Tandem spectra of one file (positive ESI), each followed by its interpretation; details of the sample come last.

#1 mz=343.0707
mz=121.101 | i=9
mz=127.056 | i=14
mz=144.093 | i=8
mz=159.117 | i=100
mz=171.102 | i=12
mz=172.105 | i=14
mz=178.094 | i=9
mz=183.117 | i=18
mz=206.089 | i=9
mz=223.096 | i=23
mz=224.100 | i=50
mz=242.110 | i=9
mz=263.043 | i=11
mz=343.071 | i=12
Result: Ranked ion formulas (unconfirmed): C17H15ClF3O2+ 0.27. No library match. tR 8.9 min.

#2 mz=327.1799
mz=95.086 | i=4 | ion=C7H11+
mz=109.101 | i=4
mz=111.081 | i=5 | ion=C7H11O+
mz=121.101 | i=6
mz=123.081 | i=8
mz=153.091 | i=5 | ion=C9H13O2+
mz=165.091 | i=4 | ion=C10H13O2+
mz=179.106 | i=5 | ion=C11H15O2+
mz=193.086 | i=9 | ion=C11H13O3+
mz=197.154 | i=5 | ion=C12H21O2+
mz=207.102 | i=100 | ion=C12H15O3+
mz=235.096 | i=53
mz=253.107 | i=46
mz=291.194 | i=6
Result: Likely formula C17H26O6 ([M+H]+, ion C17H27O6+). Confidence 0.86. tR 8.9 min.

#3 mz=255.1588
mz=95.086 | i=20 | ion=C7H11+
mz=109.101 | i=20 | ion=C8H13+
mz=119.086 | i=14 | ion=C9H11+
mz=121.101 | i=43
mz=123.081 | i=35
mz=125.023 | i=18 | ion=C6H5O3+
mz=137.096 | i=54
mz=139.112 | i=14 | ion=C9H15O+
mz=159.117 | i=26 | ion=C12H15+ loss of C2H8O4
mz=181.086 | i=67 | ion=C10H13O3+ loss of C4H10O
mz=197.117 | i=19 | ion=C11H17O3+ loss of C3H6O
mz=199.096 | i=100 | ion=C10H15O4+ loss of C4H8
mz=237.091 | i=15
mz=255.159 | i=22 | ion=precursor
Result: The ion is C14H23O4+. This scan alone may not settle the call. Confidence 0.97. tR 9.0 min.

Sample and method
Acquired on: Q Exactive
Method: positive mode
Run type: blank
Data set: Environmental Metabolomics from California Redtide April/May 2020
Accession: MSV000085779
